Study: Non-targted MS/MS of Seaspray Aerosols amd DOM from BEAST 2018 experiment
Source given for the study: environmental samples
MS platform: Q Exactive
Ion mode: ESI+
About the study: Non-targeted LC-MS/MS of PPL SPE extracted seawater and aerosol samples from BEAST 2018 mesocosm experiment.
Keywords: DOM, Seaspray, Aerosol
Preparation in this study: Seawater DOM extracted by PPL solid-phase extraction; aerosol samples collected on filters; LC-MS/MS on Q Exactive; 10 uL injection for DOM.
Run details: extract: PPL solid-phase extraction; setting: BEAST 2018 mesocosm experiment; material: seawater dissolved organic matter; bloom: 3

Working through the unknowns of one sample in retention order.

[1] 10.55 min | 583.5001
MAJOR:
115.086 [C5H11N2O+], 116.070 [C5H10NO2+], 337.283 [C20H37N2O2+], 355.293 [C20H39N2O3+], 583.501 [C34H67N2O5+ (precursor)]
MINOR:
319.272 [C20H35N2O+], 338.267 [C20H36NO3+]
Assignment: Likely formula C34H66N2O5 ([M+H]+, ion C34H67N2O5+). Class: Carboxylic acids and derivatives.
Ranked candidates for C34H66N2O5 [M+H]+: 8% CCCCCCCCCCCCCC(=O)OC(CCCCCCCCCCCC)CC(=O)NC(CCCN)C(=O)O (in silico) | 4% 5-amino-2-(8-tridecanoyloxyhexadecanoylamino)pentanoic acid, CCCCCCCCCCCCC(=O)OC(CCCCCCCC)CCCCCCC(=O)NC(CCCN)C(=O)O | 4% 5-amino-2-(9-dodecanoyloxyheptadecanoylamino)pentanoic acid, CCCCCCCCCCCC(=O)OC(CCCCCCCC)CCCCCCCC(=O)NC(CCCN)C(=O)O | 84% something else

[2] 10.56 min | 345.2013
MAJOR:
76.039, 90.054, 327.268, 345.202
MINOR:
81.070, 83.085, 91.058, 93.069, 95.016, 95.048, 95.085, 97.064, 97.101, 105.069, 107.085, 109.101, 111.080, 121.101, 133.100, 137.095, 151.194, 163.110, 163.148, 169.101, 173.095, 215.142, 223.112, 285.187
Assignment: Composition C19H30NaO4+; not identified further. Another ion of the same compound would help confirm this.

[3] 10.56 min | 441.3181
MAJOR:
85.101 [C6H13+], 89.059, 93.069 [C7H9+], 121.064 [C8H9O+], 133.085, 147.080 [C10H11O+], 165.090 [C10H13O2+], 209.116 [C12H17O3+], 247.204 [C17H27O+], 291.230 [C19H31O2+], 315.178 [C16H27O6+]
MINOR:
91.054 [C7H7+], 135.079 [C9H11O+], 149.095 [C10H13O+], 177.111, 271.153 [C14H23O5+], 272.155, 441.320 [C25H45O6+ (precursor)]
Assignment: Tentatively CCCCCCCCCc1ccc(OCCOCCOCCOCCOCCO)cc1 or a related isomer (C25H44O6, [M+H]+). Class: Benzene and substituted derivatives.
Ranked candidates for C25H44O6 [M+H]+: 23% CCCCCCC(C)(C)c1ccc(OCCOCCOCCOCCOCCO)cc1 | 22% CCCCCCCCCc1ccc(OCCOCCOCCOCCOCCO)cc1 | 55% something else

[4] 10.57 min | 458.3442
MAJOR:
85.101 [C6H13+], 89.059, 121.064 [C8H9O+], 133.085, 147.079 [C10H11O+], 165.090 [C10H13O2+], 177.111, 209.116 [C12H17O3+], 247.204 [C17H27O+], 291.230, 315.178 [C16H27O6+], 441.318 [C25H45O6+]
MINOR:
93.069 [C7H9+], 135.079 [C9H11O+], 149.095 [C10H13O+], 163.111 [C11H15O+], 227.126 [C12H19O4+], 271.152 [C14H23O5+]
Assignment: Tentatively CCCCCCCCCc1ccc(OCCOCCOCCOCCOCCO)cc1 or a related isomer (C25H44O6, [M+NH4]+). Class: Benzene and substituted derivatives.
Ranked candidates for C25H44O6 [M+NH4]+: 28% CCCCCCC(C)(C)c1ccc(OCCOCCOCCOCCOCCO)cc1 | 14% CCCCCCCCCc1ccc(OCCOCCOCCOCCOCCO)cc1 | 58% something else

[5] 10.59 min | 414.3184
MAJOR:
85.101 [C6H13+], 89.059, 121.064 [C8H9O+], 133.085, 165.090 [C10H13O2+], 209.116 [C12H17O3+], 271.152 [C14H23O5+], 397.292 [C23H41O5+]
MINOR:
93.069 [C7H9+], 147.080 [C10H11O+], 177.111, 183.100 [C10H15O3+], 247.204, 291.230
Assignment: Likely formula C23H40O5 ([M+NH4]+, ion C23H44NO5+).
Ranked candidates for C23H40O5 [M+NH4]+: 30% CCCCCCC(C)(C)c1ccc(OCCOCCOCCOCCO)cc1 | 70% something else

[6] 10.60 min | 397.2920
MAJOR:
85.101 [C6H13+], 89.059, 93.069 [C7H9+], 121.064 [C8H9O+], 133.085, 165.090 [C10H13O2+], 209.116 [C12H17O3+], 271.152 [C14H23O5+]
MINOR:
91.054 [C7H7+], 95.048 [C6H7O+], 109.100 [C8H13+], 147.080 [C10H11O+], 149.095 [C10H13O+], 177.111, 183.101 [C10H15O3+], 291.230 [C19H31O2+], 329.204
Assignment: Tentatively nonoxynol 4, CCCCCCCCCc1ccc(OCCOCCOCCOCCO)cc1 or a related isomer (C23H40O5, [M+H]+).
Ranked candidates for C23H40O5 [M+H]+: 25% CCCCCCC(C)(C)c1ccc(OCCOCCOCCOCCO)cc1 | 19% nonoxynol 4, CCCCCCCCCc1ccc(OCCOCCOCCOCCO)cc1 | 56% something else

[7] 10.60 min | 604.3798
MAJOR:
87.044 [C4H7O2+], 121.064 [C8H9O+], 163.074 [C10H11O2+], 177.126 [C12H17O+ (piece *Cc1cc(C)c(O)c(C(C)(C)C)c1)], 207.100 [C12H15O3+], 263.162 [C16H23O3+ (piece *CCOC(=O)CCc1cc(C)c(O)c(C(C)(C)C)c1)]
MINOR:
219.136 [C14H19O2+ (piece *C(=O)CCc1cc(C)c(O)c(C(C)(C)C)c1)]
Assignment: [M+NH4]+ of C34H50O8, probably Cc1cc(CCC(=O)OCCOCCOCCOC(=O)CCc2cc(C)c(O)c(C(C)(C)C)c2)cc(C(C)(C)C)c1O. Class: Benzene and substituted derivatives.
Ranked candidates for C34H50O8 [M+NH4]+: 85% Cc1cc(CCC(=O)OCCOCCOCCOC(=O)CCc2cc(C)c(O)c(C(C)(C)C)c2)cc(C(C)(C)C)c1O | 15% something else

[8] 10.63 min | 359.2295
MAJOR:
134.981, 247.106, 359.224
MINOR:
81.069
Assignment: Formula candidates: C17H37NaO4P+ (score 0.11, explains 77%). By mass alone: 81.069 C6H9+.

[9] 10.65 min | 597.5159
MAJOR:
115.086 [C5H11N2O+], 337.283 [C20H37N2O2+], 355.293 [C20H39N2O3+], 597.516 [C35H69N2O5+ (precursor)]
MINOR:
116.070 [C5H10NO2+], 319.272 [C20H35N2O+], 338.267 [C20H36NO3+], 351.299 [C21H39N2O2+], 369.309 [C21H41N2O3+]
Assignment: Likely formula C35H68N2O5 ([M+H]+, ion C35H69N2O5+). Class: Carboxylic acids and derivatives.
Ranked candidates for C35H68N2O5 [M+H]+: 10% CCCCCCCCCCCCC(CC(=O)NC(CCCN)C(=O)O)OC(=O)CCCCCCCCCCCC(C)C (in silico) | 5% CC(C)CCCCCCCCCCCC(=O)OC(CCCCCCCCCC(C)C)CC(=O)NC(CCCN)C(=O)O (in silico) | 3% CCCCCCCCCCCCCCC(=O)OC(CCCCCCC)CCCCCCC(=O)NC(CCCN)C(=O)O | 3% 5-amino-2-(9-undecanoyloxynonadecanoylamino)pentanoic acid, CCCCCCCCCCC(=O)OC(CCCCCCCCCC)CCCCCCCC(=O)NC(CCCN)C(=O)O | 79% something else

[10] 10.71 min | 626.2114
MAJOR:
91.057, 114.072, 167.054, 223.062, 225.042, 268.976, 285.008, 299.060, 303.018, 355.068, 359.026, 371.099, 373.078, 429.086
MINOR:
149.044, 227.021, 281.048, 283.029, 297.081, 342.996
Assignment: Likely siloxane background ion.

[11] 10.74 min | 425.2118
MAJOR:
109.100 [C8H13+], 365.192 [C18H30NaO6+], 389.203, 425.211 [C20H34NaO8+ (precursor)]
MINOR:
81.069 [C6H9+], 83.085 [C6H11+], 89.059 [C4H9O2+], 93.069 [C7H9+], 95.085 [C7H11+], 105.069 [C8H9+], 107.084 [C8H11+], 111.080 [C7H11O+], 119.085 [C9H11+], 121.100 [C9H13+], 123.116 [C9H15+], 133.085 [C6H13O3+], 133.100 [C10H13+], 137.132 [C10H17+], 145.100 [C11H13+], 173.095 [C12H13O+], 183.116 [C14H15+], 185.131 [C14H17+], 211.146 [C16H19+], 225.126 [C16H17O+], 281.134 [C13H22NaO5+], 319.204, 357.198, 407.295
Assignment: Best ion formula, uncertain: C20H34NaO8+.

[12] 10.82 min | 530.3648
MAJOR:
117.054 [C5H9O3+], 121.064 [C8H9O+], 247.204 [C17H27O+], 291.230 [C19H31O2+], 530.365 [C28H52NO8+ (precursor)]
MINOR:
85.101 [C6H13+], 87.044 [C4H7O2+], 161.080 [C7H13O4+], 165.090 [C10H13O2+]
Assignment: Tentatively CCCCCCCCCc1ccc(OCCOCCOCCOCCOCCOCC(=O)OC)cc1 or a related isomer (C28H48O8, [M+NH4]+).
Ranked candidates for C28H48O8 [M+NH4]+: 27% CCCCCCCCCc1ccc(OCCOCCOCCOCCOCCOCC(=O)OC)cc1 | 9% CCCCCCC(C)(C)c1ccc(OCCOCCOCCOCCOCCOCC(=O)OC)cc1 (in silico) | 64% something else

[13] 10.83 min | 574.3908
MAJOR:
117.054 [C5H9O3+], 161.080 [C7H13O4+], 247.204 [C17H27O+], 291.230 [C19H31O2+], 574.392 [C30H56NO9+ (precursor)]
MINOR:
85.101 [C6H13+], 87.044 [C4H7O2+], 89.059 [C4H9O2+], 121.064 [C8H9O+], 147.079 [C10H11O+], 165.090 [C10H13O2+]
Assignment: Tentatively CCCCCCCCCc1ccc(OCCOCCOCCOCCOCCOCCOCC(=O)OC)cc1 or a related isomer (C30H52O9, [M+NH4]+). Class: Phenol ethers.
Ranked candidates for C30H52O9 [M+NH4]+: 41% CCCCCCCCCc1ccc(OCCOCCOCCOCCOCCOCCOCC(=O)OC)cc1 | 19% CCCCCCCCCc1ccc(OCCOCCOCCOCCOCCOCCOCCC(=O)O)cc1 | 40% something else

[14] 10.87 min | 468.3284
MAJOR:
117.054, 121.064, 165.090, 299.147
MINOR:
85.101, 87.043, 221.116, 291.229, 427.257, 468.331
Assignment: Formula candidates: C26H46NO6+ (score 0.78, explains 83%). Under C26H46NO6+: fragment formulas: 299.147 C15H23O6+, 291.229 C19H31O2+, 221.116 C13H17O3+, 165.090 C10H13O2+, 121.064 C8H9O+, 117.054 C5H9O3+, 87.043 C4H7O2+, 85.101 C6H13+.

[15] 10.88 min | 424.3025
MAJOR:
83.085 [C6H11+], 89.059, 117.054 [C5H9O3+], 149.022 [C8H5O3+], 149.095 [C10H13O+], 177.090 [C11H13O2+], 233.151 [C15H21O2+], 255.121 [C13H19O5+], 349.237, 383.217, 388.252, 424.297
MINOR:
81.069 [C6H9+], 85.065 [C5H9O+], 85.101 [C6H13+], 107.085 [C8H11+], 133.009, 133.085, 143.106 [C8H15O2+], 148.932, 149.060, 151.147 [C11H19+], 167.033 [C8H7O4+]
Assignment: Best ion formula, uncertain: C24H42NO5+.

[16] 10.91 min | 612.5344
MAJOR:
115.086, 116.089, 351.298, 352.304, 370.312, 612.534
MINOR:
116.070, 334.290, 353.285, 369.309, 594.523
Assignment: Likely (3-(tetradecanoyloxy)hexadecanoyl)lysine, CCCCCCCCCCCCCC(=O)OC(CCCCCCCCCCCCC)CC(=O)NC(CCCCN)C(=O)O or a close isomer (C36H70N2O5, [M+H]+). Class: Carboxylic acids and derivatives. What was isolated is the M+1 isotope of that ion.

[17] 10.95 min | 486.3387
MAJOR:
117.054 [C5H9O3+], 121.064 [C8H9O+], 165.090 [C10H13O2+]
MINOR:
85.101 [C6H13+], 135.080 [C9H11O+], 149.095 [C10H13O+], 161.080 [C7H13O4+], 209.116 [C12H17O3+], 291.229 [C19H31O2+], 343.173 [C17H27O7+], 361.183, 486.340 [C26H48NO7+ (precursor)]
Assignment: Tentatively CCCCCCCCCc1ccc(OCCOCCOCCOCCOCC(=O)OC)cc1 or a related isomer (C26H44O7, [M+NH4]+).

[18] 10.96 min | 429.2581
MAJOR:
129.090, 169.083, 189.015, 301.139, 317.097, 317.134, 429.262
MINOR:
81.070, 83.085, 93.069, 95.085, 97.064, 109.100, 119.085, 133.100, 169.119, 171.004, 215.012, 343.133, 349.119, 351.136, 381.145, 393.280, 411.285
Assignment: By mass alone: 129.090 C7H13O2+, 109.100 C8H13+, 95.085 C7H11+, 83.085 C6H11+, 81.070 C6H9+.

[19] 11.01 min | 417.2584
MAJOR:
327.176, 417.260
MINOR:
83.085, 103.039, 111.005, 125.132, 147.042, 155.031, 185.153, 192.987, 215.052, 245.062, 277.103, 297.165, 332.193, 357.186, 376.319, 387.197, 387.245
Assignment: Composition C23H38NaO5+; not identified further. Another ion of the same compound would help confirm this.
